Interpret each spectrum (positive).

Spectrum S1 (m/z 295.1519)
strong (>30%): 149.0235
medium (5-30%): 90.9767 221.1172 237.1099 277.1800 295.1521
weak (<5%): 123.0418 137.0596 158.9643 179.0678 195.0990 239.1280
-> Ion formula probably C14H24NaO5+. Retention 552 s.

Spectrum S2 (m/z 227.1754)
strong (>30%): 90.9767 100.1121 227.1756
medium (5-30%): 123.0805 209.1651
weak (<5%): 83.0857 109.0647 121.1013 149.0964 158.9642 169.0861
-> Ion C12H23N2O2+, likely [M+H]+ of C12H22N2O2; structure open. Confidence 0.84. Retention 554 s.
Candidates for C12H22N2O2 [M+H]+, with the chance of each: 1,8-diazacyclotetradecane-2,7-dione, O=C1CCCCC(=O)NCCCCCCN1 (49%) | other (51%)
Assigned peaks: 227.1756 C12H23N2O2+ precursor | 209.1651 C12H21N2O+ (H2O lost) | 123.0805 C8H11O+ | 100.1121 C6H14N+ | 83.0857 C6H11+

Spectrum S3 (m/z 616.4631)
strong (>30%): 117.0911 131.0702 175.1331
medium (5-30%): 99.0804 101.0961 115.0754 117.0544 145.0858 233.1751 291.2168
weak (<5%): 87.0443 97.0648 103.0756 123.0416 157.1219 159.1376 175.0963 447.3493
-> [M+NH4]+ of C30H62O11; best candidate, uncertain: PPG (10), CC(O)COC(C)COC(C)COC(C)COC(C)COC(C)COC(C)COC(C)COC(C)COC(C)CO. Class: Organooxygen compounds. Confidence 0.54. Retention 555 s.
Candidates for C30H62O11 [M+NH4]+, with the chance of each: PPG (10), CC(O)COC(C)COC(C)COC(C)COC(C)COC(C)COC(C)COC(C)COC(C)COC(C)CO (54%) | other (46%)
Assigned peaks: 291.2168 C15H31O5+ | 233.1751 C12H25O4+ | 175.1331 C9H19O3+ | 175.0963 C8H15O4+ | 145.0858 C7H13O3+ | 131.0702 C6H11O3+ | 117.0911 C6H13O2+ | 117.0544 C5H9O3+ | 115.0754 C6H11O2+ | 101.0961 C6H13O+ | 99.0804 C6H11O+

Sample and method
Source given for the study: environmental samples
MS platform: Q Exactive
Setting: dark incubation experiment
Time: initial
Extract: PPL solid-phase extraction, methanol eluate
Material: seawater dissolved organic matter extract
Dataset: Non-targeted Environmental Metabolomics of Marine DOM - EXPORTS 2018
